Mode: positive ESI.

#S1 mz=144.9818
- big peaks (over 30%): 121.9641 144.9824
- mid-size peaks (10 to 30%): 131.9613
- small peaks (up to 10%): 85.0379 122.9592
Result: Likely inorganic or metal-containing ion. RT = 819 s

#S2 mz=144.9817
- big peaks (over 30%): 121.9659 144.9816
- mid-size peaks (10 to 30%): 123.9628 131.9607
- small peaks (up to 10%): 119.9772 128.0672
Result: Ion formula probably C2H7ClO3P+. Much of the strong signal is not assigned to this ion. RT = 820 s

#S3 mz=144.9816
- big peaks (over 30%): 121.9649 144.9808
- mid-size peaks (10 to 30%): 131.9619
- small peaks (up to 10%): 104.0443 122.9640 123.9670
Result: Ion formula probably C2H7ClO3P+. Much of the strong signal is not assigned to this ion. RT = 821 s

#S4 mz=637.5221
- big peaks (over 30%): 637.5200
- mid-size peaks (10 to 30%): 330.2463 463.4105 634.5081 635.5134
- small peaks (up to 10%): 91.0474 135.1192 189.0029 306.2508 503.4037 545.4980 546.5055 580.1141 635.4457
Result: Ion formula probably C40H70NaO4+. Another ion of the same compound would help confirm this. RT = 822 s

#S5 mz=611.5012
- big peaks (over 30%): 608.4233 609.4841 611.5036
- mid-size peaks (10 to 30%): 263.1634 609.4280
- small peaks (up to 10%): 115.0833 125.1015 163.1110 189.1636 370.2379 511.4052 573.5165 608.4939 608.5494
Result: Ion formula probably C40H67O4+. This scan alone may not settle the call. RT = 823 s

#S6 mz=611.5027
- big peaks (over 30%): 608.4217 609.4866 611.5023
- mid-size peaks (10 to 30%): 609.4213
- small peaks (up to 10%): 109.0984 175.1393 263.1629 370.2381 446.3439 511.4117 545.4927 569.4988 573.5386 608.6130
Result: Ion formula probably C40H67O4+. This scan alone may not settle the call. RT = 824 s

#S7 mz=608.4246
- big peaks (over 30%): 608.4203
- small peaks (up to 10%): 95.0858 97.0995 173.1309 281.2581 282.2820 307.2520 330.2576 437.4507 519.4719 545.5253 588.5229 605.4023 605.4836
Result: Fragments with one fitting formula: 95.0858 C7H11+. RT = 825 s

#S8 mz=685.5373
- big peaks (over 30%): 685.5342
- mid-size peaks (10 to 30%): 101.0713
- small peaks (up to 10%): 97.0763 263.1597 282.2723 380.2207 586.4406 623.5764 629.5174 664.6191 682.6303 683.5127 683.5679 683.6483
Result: Fragments with one fitting formula: 101.0713 C4H9N2O+, 97.0763 C5H9N2+. RT = 826 s

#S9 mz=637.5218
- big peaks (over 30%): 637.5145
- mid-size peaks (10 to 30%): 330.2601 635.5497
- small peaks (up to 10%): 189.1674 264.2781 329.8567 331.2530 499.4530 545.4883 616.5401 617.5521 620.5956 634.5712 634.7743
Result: Ion formula probably C40H70NaO4+. Another ion of the same compound would help confirm this. RT = 827 s

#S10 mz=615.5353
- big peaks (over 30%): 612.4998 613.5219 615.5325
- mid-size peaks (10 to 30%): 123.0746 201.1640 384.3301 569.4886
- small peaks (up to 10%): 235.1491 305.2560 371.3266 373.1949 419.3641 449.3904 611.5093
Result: Ion formula probably C40H71O4+. This scan alone may not settle the call. RT = 827 s

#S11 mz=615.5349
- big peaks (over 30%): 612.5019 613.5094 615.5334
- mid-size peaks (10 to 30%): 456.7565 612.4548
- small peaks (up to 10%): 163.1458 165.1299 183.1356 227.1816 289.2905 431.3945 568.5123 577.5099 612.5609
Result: Ion formula probably C40H71O4+. This scan alone may not settle the call. Much of the strong signal is not assigned to this ion. RT = 828 s

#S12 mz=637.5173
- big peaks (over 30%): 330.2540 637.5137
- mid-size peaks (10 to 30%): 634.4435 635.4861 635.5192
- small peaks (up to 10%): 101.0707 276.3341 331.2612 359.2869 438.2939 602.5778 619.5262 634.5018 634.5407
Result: Ion formula probably C40H70NaO4+. Another ion of the same compound would help confirm this. RT = 829 s

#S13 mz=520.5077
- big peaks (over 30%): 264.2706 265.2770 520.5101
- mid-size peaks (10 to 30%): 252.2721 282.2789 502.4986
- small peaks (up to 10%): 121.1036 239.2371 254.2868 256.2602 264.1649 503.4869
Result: Ion formula probably C34H66NO2+. Another ion of the same compound would help confirm this. RT = 830 s

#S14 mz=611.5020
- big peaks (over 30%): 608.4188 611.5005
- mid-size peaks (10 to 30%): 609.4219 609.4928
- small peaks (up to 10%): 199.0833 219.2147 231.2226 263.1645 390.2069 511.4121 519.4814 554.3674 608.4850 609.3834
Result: Ion formula probably C40H67O4+. This scan alone may not settle the call. RT = 830 s

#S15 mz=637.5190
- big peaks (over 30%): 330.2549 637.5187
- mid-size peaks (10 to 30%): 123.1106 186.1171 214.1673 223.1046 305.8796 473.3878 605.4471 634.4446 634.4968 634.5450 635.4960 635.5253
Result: Ion formula probably C40H70NaO4+. Another ion of the same compound would help confirm this. RT = 831 s

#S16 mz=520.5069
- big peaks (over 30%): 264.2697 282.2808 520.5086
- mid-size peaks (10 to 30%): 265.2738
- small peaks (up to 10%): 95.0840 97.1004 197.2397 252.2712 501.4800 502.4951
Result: Ion formula probably C34H66NO2+. Another ion of the same compound would help confirm this. RT = 831 s.
Assigned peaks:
- m/z 97.1004 C7H13+
- m/z 264.2697 C18H34N+
- m/z 502.4951 C34H64NO+ loss of H2O
- m/z 520.5086 C34H66NO2+ (precursor)

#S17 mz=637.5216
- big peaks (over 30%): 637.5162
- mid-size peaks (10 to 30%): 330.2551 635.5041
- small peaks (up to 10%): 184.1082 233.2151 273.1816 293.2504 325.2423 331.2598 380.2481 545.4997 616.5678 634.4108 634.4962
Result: Unassigned. RT = 834 s

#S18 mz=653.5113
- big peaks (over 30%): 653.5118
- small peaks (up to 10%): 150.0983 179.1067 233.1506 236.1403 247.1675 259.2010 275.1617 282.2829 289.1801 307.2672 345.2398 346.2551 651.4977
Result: Ion formula probably C40H70NaO5+. Another ion of the same compound would help confirm this. RT = 835 s

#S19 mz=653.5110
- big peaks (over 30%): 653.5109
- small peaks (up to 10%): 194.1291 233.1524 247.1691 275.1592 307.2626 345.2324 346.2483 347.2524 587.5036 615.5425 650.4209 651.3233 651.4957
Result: Ion formula probably C40H70NaO5+. Another ion of the same compound would help confirm this. RT = 836 s.
Assigned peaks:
- m/z 194.1291 C12H18O2+•
- m/z 233.1524 C15H21O2+
- m/z 247.1691 C16H23O2+
- m/z 307.2626 C20H35O2+
- m/z 653.5109 C40H70NaO5+ (precursor)

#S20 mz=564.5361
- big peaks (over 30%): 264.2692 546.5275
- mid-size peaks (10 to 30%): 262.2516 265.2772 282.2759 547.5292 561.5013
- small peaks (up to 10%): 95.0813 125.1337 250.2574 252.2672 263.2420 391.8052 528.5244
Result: Ion C36H70NO3+, likely [M+H]+ of C36H69NO3; structure open. RT = 837 s.
Assigned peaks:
- m/z 252.2672 C17H34N+
- m/z 262.2516 C18H32N+
- m/z 264.2692 C18H34N+

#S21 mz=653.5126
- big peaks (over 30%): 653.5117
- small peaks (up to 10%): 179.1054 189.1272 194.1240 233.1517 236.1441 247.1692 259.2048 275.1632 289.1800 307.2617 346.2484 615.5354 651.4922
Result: Ion formula probably C40H70NaO5+. Another ion of the same compound would help confirm this. RT = 838 s.
Assigned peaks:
- m/z 179.1054 C11H15O2+
- m/z 189.1272 C13H17O+
- m/z 233.1517 C13H22NaO2+
- m/z 247.1692 C16H23O2+
- m/z 259.2048 C18H27O+
- m/z 289.1800 C18H25O3+
- m/z 653.5117 C40H70NaO5+ (precursor)

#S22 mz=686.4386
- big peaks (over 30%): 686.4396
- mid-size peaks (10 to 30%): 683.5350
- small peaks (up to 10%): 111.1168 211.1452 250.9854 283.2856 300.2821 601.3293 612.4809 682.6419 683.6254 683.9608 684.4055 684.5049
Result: Fragments with one fitting formula: 111.1168 C8H15+. RT = 839 s

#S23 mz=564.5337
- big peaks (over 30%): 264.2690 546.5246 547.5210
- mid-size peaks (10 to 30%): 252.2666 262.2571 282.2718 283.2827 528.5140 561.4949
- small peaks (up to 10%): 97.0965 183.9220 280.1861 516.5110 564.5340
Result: Ion C36H70NO3+, likely [M+H]+ of C36H69NO3; structure open. Likely class: Sphingolipids. RT = 839 s.
Assigned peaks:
- m/z 264.2690 C18H34N+
- m/z 516.5110 C35H66NO+ loss of CH4O2
- m/z 528.5140 C36H66NO+ loss of 2 H2O
- m/z 546.5246 C36H68NO2+ loss of H2O
- m/z 564.5340 C36H70NO3+ (precursor)

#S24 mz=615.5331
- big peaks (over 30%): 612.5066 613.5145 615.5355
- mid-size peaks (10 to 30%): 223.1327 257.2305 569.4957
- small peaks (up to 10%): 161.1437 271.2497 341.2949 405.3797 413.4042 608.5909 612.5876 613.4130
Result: Ion formula probably C40H71O4+. This scan alone may not settle the call. RT = 841 s

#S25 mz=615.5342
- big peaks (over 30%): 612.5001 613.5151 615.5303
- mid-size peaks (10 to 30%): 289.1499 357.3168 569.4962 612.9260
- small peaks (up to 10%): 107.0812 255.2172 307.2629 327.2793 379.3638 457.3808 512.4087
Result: Ion formula probably C40H71O4+. This scan alone may not settle the call. RT = 842 s

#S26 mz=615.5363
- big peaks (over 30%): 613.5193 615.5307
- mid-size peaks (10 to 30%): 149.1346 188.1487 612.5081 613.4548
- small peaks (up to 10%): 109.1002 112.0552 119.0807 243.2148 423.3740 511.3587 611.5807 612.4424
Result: Ion formula probably C40H71O4+. RT = 843 s

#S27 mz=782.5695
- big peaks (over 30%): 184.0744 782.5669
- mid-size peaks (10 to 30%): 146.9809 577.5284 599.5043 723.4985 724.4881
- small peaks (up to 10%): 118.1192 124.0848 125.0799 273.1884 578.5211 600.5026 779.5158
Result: Ion formula probably C42H82NNaO8P+. Likely class: Glycerophospholipids. RT = 844 s.
Assigned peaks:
- m/z 146.9809 C2H5NaO4P+
- m/z 184.0744 C12H10NO+
- m/z 599.5043 C39H67O4+
- m/z 724.4881 C38H72NNaO8P+ loss of C4H10
- m/z 782.5669 C42H82NNaO8P+ (precursor)

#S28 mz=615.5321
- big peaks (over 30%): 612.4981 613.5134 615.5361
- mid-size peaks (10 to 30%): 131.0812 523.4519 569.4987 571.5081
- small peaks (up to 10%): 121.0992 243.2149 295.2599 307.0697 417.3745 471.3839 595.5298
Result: Ion formula probably C40H71O4+. This scan alone may not settle the call. RT = 844 s

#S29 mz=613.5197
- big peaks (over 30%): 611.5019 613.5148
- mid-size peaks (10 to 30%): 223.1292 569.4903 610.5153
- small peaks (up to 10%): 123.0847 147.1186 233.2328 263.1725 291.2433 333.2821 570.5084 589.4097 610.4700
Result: Ion formula probably C40H69O4+. RT = 851 s

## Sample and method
Sample origin: Mus musculus
Acquired on: maXis
Genotype: Iga knockout
Health: obese no IgA
Time: 11 months
Treatment: high-fat diet
Method: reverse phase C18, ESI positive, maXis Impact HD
Strain: C57Bl/6
Material: feces
Antibiotics: none
Extract: ethanol-water (9:1)
Dataset: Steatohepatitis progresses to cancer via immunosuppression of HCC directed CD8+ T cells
